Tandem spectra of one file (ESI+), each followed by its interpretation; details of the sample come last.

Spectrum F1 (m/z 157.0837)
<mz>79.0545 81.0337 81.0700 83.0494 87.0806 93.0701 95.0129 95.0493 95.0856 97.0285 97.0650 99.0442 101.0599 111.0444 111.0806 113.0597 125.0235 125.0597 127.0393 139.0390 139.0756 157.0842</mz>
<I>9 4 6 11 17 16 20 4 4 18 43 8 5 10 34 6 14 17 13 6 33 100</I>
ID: Best ion formula, uncertain: C6H14NaO3+. Another ion of the same compound would help confirm this. Observed at 2.6 min.

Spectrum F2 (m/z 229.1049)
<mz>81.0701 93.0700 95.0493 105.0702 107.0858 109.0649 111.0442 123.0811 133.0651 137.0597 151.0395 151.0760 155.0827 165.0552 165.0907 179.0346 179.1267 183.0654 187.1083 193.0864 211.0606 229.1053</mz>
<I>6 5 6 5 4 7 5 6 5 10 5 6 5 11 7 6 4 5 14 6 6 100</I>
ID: Best ion formula, uncertain: C9H18NaO5+. A better scan would help confirm this. Observed at 2.6 min.

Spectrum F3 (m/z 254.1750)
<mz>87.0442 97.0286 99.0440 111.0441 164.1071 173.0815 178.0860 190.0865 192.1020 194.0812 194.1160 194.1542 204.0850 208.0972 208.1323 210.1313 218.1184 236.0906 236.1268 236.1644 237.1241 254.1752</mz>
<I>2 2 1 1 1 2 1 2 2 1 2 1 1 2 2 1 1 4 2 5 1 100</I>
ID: Best ion formula, uncertain: C14H24NO3+. Observed at 2.4 min.

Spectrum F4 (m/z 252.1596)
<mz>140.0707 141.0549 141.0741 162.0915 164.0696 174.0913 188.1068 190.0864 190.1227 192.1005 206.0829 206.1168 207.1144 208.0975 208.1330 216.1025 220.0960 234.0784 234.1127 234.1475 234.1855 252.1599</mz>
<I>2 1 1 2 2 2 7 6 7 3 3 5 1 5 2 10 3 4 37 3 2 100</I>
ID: Best ion formula, uncertain: C14H22NO3+. Observed at 2.7 min.

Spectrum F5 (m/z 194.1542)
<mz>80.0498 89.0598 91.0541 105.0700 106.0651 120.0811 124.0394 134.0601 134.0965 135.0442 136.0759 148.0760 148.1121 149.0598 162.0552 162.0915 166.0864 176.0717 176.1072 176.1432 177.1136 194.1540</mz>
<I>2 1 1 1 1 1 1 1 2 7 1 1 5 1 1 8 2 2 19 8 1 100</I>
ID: C12H20NO+; most likely C12H19NO as [M+H]+. No structure assigned. Observed at 2.4 min.

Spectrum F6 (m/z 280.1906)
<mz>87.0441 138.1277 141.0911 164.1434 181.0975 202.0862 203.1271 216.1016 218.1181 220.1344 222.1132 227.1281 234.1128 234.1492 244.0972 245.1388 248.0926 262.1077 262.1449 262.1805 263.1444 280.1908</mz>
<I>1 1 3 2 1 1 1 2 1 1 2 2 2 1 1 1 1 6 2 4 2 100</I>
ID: Best ion formula, uncertain: C16H26NO3+. Observed at 2.7 min.

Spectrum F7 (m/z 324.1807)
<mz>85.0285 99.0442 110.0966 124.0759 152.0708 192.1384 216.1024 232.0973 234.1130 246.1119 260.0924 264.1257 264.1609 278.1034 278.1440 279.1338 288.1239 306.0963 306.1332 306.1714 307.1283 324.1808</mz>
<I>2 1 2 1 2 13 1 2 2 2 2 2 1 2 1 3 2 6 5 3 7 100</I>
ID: Best ion formula, uncertain: C17H26NO5+. Another ion of the same compound would help confirm this. Observed at 2.4 min.

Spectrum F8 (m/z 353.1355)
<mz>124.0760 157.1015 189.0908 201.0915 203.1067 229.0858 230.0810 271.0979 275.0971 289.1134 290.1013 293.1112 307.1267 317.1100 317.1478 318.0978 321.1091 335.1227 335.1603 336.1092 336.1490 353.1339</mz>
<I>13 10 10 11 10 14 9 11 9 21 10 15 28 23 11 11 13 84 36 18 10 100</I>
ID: Best ion formula, uncertain: C16H21N2O7+. Observed at 2.7 min.

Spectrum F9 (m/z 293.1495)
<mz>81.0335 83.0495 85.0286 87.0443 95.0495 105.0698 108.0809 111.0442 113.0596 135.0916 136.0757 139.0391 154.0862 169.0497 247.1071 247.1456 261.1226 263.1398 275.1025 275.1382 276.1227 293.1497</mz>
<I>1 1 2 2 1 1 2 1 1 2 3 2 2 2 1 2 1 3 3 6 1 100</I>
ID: Ion formula C15H21N2O4+; adduct and structure open. (p = 0.97). Observed at 2.4 min.
Peaks:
  m/z 293.1497 C15H21N2O4+ precursor
  m/z 276.1227 C15H18NO4+ (NH3 lost)
  m/z 263.1398 C14H19N2O3+ (CH2O lost)
  m/z 247.1071 C13H15N2O3+ (C2H6O lost)
  m/z 169.0497 C8H9O4+ (C7H12N2 lost)
  m/z 154.0862 C8H12NO2+ (C7H9NO2 lost)
  m/z 139.0391 C7H7O3+ (C8H14N2O lost)
  m/z 136.0757 C8H10NO+ (C7H11NO3 lost)
  m/z 135.0916 C8H11N2+ (C7H10O4 lost)
  m/z 113.0596 C6H9O2+ (C9H12N2O2 lost)
  m/z 111.0442 C6H7O2+ (C9H14N2O2 lost)
  m/z 108.0809 C7H10N+ (C8H11NO4 lost)
  m/z 105.0698 C8H9+ (C7H12N2O4 lost)
  m/z 95.0495 C6H7O+ (C9H14N2O3 lost)
  m/z 87.0443 C4H7O2+
  m/z 85.0286 C4H5O2+
  m/z 83.0495 C5H7O+
  m/z 81.0335 C5H5O+

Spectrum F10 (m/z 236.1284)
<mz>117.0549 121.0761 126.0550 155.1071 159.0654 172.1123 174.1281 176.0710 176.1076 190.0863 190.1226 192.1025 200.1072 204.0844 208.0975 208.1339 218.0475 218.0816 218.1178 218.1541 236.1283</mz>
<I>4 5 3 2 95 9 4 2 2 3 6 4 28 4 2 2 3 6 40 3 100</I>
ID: Ion formula C13H18NO3+; adduct and structure open. Observed at 2.4 min.

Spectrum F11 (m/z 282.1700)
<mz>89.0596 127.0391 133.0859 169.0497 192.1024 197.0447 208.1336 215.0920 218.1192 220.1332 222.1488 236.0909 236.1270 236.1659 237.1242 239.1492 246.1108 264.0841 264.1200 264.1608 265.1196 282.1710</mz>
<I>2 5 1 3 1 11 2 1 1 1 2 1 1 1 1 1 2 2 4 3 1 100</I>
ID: C15H24NO4+; most likely C15H23NO4 as [M+H]+. No structure assigned. Observed at 2.4 min.

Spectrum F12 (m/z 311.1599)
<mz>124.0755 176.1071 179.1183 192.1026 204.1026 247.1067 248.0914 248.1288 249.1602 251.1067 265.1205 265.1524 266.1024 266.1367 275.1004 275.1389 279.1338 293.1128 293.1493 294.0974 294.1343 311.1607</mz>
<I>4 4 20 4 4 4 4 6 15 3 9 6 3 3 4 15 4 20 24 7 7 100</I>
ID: Best ion formula, uncertain: C15H23N2O5+. (p = 0.65). Observed at 2.7 min.
Peaks:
  m/z 311.1607 C15H23N2O5+ precursor
  m/z 294.1343 C15H20NO5+ (NH3 lost)
  m/z 293.1493 C15H21N2O4+ (H2O lost)
  m/z 279.1338 C14H19N2O4+ (CH4O lost)
  m/z 275.1389 C15H19N2O3+ (2 H2O lost)
  m/z 266.1024 C13H16NO5+ (C2H7N lost)
  m/z 249.1602 C14H21N2O2+ (CH2O3 lost)
  m/z 248.1288 C14H18NO3+ (CH5NO2 lost)
  m/z 248.0914 C13H14NO4+ (C2H9NO lost)
  m/z 204.1026 C12H14NO2+ (C3H9NO3 lost)
  m/z 192.1026 C11H14NO2+ (C4H9NO3 lost)
  m/z 179.1183 C10H15N2O+ (C5H8O4 lost)
  m/z 176.1071 C11H14NO+ (C4H9NO4 lost)
  m/z 124.0755 C7H10NO+ (C8H13NO4 lost)

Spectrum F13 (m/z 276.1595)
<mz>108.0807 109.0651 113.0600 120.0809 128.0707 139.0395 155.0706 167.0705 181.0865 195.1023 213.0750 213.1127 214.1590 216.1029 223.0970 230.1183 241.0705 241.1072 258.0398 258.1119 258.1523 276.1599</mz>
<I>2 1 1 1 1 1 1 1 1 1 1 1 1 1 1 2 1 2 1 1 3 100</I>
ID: C16H22NO3+; most likely C16H21NO3 as [M+H]+. No structure assigned. (p = 0.78). Observed at 2.7 min.
Candidates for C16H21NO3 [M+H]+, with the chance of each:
  Annotine, CC12CC34C5CCCN3CC=CC4(O)C1CC5OC2=O: 15%
  none of these: 85%
Peaks:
  m/z 276.1599 C16H22NO3+ precursor
  m/z 230.1183 C14H16NO2+ (C2H6O lost)
  m/z 216.1029 C13H14NO2+ (C3H8O lost)
  m/z 214.1590 C15H20N+ (CH2O3 lost)
  m/z 195.1023 C11H15O3+ (C5H7N lost)
  m/z 181.0865 C10H13O3+ (C6H9N lost)
  m/z 167.0705 C9H11O3+ (C7H11N lost)
  m/z 155.0706 C8H11O3+ (C8H11N lost)
  m/z 139.0395 C7H7O3+ (C9H15N lost)
  m/z 128.0707 C6H10NO2+ (C10H12O lost)
  m/z 120.0809 C8H10N+ (C8H12O3 lost)
  m/z 113.0600 C6H9O2+ (C10H13NO lost)
  m/z 109.0651 C7H9O+ (C9H13NO2 lost)
  m/z 108.0807 C7H10N+ (C9H12O3 lost)

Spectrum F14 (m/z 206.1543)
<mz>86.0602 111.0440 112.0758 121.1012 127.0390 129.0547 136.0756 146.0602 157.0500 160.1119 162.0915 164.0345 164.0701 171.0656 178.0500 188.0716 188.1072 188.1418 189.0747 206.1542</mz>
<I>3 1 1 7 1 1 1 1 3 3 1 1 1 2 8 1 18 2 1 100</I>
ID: Best ion formula, uncertain: C13H20NO+. Observed at 2.6 min.

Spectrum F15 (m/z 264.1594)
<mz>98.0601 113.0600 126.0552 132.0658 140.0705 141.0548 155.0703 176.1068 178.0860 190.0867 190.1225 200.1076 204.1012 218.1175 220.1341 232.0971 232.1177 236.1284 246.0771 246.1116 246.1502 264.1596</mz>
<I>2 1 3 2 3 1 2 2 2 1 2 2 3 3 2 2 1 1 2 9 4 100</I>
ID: Best ion formula, uncertain: C15H22NO3+. (p = 0.72). Observed at 2.8 min.
Peaks:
  m/z 264.1596 C15H22NO3+ precursor
  m/z 236.1284 C13H18NO3+ (C2H4 lost)
  m/z 220.1341 C13H18NO2+ (C2H4O lost)
  m/z 218.1175 C13H16NO2+ (C2H6O lost)
  m/z 204.1012 C12H14NO2+ (C3H8O lost)
  m/z 200.1076 C13H14NO+ (C2H8O2 lost)
  m/z 190.1225 C12H16NO+ (C3H6O2 lost)
  m/z 190.0867 C11H12NO2+ (C4H10O lost)
  m/z 178.0860 C10H12NO2+ (C5H10O lost)
  m/z 176.1068 C11H14NO+ (C4H8O2 lost)
  m/z 155.0703 C8H11O3+ (C7H11N lost)
  m/z 141.0548 C7H9O3+ (C8H13N lost)
  m/z 140.0705 C7H10NO2+ (C8H12O lost)
  m/z 132.0658 C5H10NO3+ (C10H12 lost)
  m/z 126.0552 C6H8NO2+ (C9H14O lost)
  m/z 113.0600 C6H9O2+ (C9H13NO lost)
  m/z 98.0601 C5H8NO+ (C10H14O2 lost)

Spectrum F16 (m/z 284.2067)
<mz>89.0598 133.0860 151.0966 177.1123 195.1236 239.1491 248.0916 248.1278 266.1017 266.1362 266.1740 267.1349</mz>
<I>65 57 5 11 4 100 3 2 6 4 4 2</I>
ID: [M+NH4]+ of C12H26O6; best candidate, uncertain: 3,6,9,12,15-Pentaoxaheptadecan-1-ol, CCOCCOCCOCCOCCOCCO. (p = 0.54). Observed at 2.3 min.
Candidates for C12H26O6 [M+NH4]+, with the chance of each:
  3,6,9,12,15-Pentaoxaheptadecan-1-ol, CCOCCOCCOCCOCCOCCO: 54%
  none of these: 46%
Peaks:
  m/z 239.1491 C10H23O6+ (C2H7N lost)
  m/z 151.0966 C6H15O4+ (C6H15NO2 lost)
  m/z 133.0860 C6H13O3+ (C6H17NO3 lost)
  m/z 89.0598 C4H9O2+ (C8H21NO4 lost)

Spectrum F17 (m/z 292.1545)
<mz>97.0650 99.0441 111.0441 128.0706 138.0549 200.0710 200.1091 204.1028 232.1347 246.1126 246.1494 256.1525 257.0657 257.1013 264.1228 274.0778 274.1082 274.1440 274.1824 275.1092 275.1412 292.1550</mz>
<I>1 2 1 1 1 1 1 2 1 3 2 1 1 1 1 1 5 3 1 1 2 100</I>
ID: C16H22NO4+; most likely C16H21NO4 as [M+H]+. No structure assigned. (p = 0.71). Observed at 2.6 min.
Candidates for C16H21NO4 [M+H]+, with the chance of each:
  4-cyano-4-(3,4-dimethoxyphenyl)-5-methylhexanoic acid, COc1ccc(C(C#N)(CCC(=O)O)C(C)C)cc1OC: 19%
  CCN(CC)c1ccc2c(c1)OC(=O)C(CC(=O)O)C2C: 4%
  none of these: 77%
Peaks:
  m/z 292.1550 C16H22NO4+ precursor
  m/z 274.1440 C16H20NO3+ (H2O lost)
  m/z 264.1228 C14H18NO4+ (C2H4 lost)
  m/z 246.1494 C15H20NO2+ (CH2O2 lost)
  m/z 246.1126 C14H16NO3+ (C2H6O lost)
  m/z 204.1028 C12H14NO2+ (C4H8O2 lost)
  m/z 138.0549 C7H8NO2+ (C9H14O2 lost)
  m/z 128.0706 C6H10NO2+ (C10H12O2 lost)
  m/z 111.0441 C6H7O2+ (C10H15NO2 lost)
  m/z 99.0441 C5H7O2+ (C11H15NO2 lost)
  m/z 97.0650 C6H9O+ (C10H13NO3 lost)

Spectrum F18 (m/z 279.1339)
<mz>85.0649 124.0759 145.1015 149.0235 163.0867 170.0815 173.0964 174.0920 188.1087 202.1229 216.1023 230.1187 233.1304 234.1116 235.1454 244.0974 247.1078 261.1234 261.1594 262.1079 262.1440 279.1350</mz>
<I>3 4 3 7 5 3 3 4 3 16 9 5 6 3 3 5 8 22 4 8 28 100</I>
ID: Best ion formula, uncertain: C14H19N2O4+. A better scan would help confirm this. (p = 0.85). Observed at 2.7 min.
Peaks:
  m/z 279.1350 C14H19N2O4+ precursor
  m/z 262.1079 C14H16NO4+ (NH3 lost)
  m/z 261.1234 C14H17N2O3+ (H2O lost)
  m/z 247.1078 C13H15N2O3+ (CH4O lost)
  m/z 244.0974 C14H14NO3+ (H2O + NH3 lost)
  m/z 235.1454 C13H19N2O2+ (CO2 lost)
  m/z 216.1023 C13H14NO2+ (CH5NO2 lost)
  m/z 202.1229 C13H16NO+ (CH3NO3 lost)
  m/z 174.0920 C11H12NO+ (C3H7NO3 lost)
  m/z 173.0964 C12H13O+ (C2H6N2O3 lost)
  m/z 170.0815 C8H12NO3+ (C6H7NO lost)
  m/z 163.0867 C9H11N2O+ (C5H8O3 lost)
  m/z 149.0235 C8H5O3+ (C6H14N2O lost)
  m/z 145.1015 C11H13+ (C3H6N2O4 lost)
  m/z 124.0759 C7H10NO+ (C7H9NO3 lost)
  m/z 85.0649 C5H9O+ (C9H10N2O3 lost)

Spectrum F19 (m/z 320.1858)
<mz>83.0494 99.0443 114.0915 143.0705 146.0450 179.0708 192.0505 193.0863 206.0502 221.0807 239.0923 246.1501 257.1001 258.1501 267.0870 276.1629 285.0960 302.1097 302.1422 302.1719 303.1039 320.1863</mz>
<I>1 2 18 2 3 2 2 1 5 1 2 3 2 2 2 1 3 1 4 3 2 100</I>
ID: Best ion formula, uncertain: C18H26NO4+. (p = 0.75). Observed at 2.6 min.
Peaks:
  m/z 320.1863 C18H26NO4+ precursor
  m/z 258.1501 C16H20NO2+ (C2H6O2 lost)
  m/z 246.1501 C15H20NO2+ (C3H6O2 lost)
  m/z 221.0807 C12H13O4+ (C6H13N lost)
  m/z 193.0863 C11H13O3+ (C7H13NO lost)
  m/z 179.0708 C10H11O3+ (C8H15NO lost)
  m/z 146.0450 C5H8NO4+ (C13H18 lost)
  m/z 143.0705 C7H11O3+ (C11H15NO lost)
  m/z 114.0915 C6H12NO+
  m/z 99.0443 C5H7O2+
  m/z 83.0494 C5H7O+

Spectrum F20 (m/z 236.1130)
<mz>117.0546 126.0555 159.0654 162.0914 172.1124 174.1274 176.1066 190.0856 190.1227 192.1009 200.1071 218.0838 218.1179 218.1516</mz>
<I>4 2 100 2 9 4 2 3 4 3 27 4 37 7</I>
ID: [M+NH4]+ of C9H14O6, probably triacetin, CC(=O)OCC(COC(C)=O)OC(C)=O. (p = 0.80). Observed at 2.3 min.
Candidates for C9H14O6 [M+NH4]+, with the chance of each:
  triacetin, CC(=O)OCC(COC(C)=O)OC(C)=O: 80%
  1,1-diacetyloxypropan-2-yl acetate, CC(=O)OC(C)C(OC(C)=O)OC(C)=O: 4%
  none of these: 16%
Peaks:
  m/z 159.0654 C7H11O4+ (C2H7NO2 lost)

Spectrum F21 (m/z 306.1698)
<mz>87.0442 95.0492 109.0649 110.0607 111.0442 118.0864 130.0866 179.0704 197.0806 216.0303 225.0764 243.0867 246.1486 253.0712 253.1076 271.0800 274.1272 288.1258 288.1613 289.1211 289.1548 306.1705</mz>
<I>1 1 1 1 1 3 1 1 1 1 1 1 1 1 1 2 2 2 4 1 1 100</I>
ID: Best ion formula, uncertain: C17H24NO4+. A better scan would help confirm this. Observed at 2.5 min.

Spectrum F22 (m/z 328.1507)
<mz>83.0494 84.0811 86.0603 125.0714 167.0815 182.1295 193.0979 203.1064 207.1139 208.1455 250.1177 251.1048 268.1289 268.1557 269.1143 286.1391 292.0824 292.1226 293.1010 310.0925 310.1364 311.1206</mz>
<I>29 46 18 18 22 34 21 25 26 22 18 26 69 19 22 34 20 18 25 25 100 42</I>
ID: Mass differences fit C2H2O to 286.1391, C2H4O2 to 268.1289, C8H13NO5 to 125.0714. Small ions: 167.0815 C8H11N2O2+, 125.0714 C6H9N2O+, 86.0603 C4H8NO+, 84.0811 C5H10N+, 83.0494 C5H7O+. Possible markers: 84.0811 (lysine or pipecolate immonium). Observed at 2.5 min.

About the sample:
Organism listed for the study: Coral reef
Setting: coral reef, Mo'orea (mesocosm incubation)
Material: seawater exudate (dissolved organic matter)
Title: IIN - Coral Reef Metabolites Moorea
Tags: GNPS, iin, coral reef, Moorea
Accession: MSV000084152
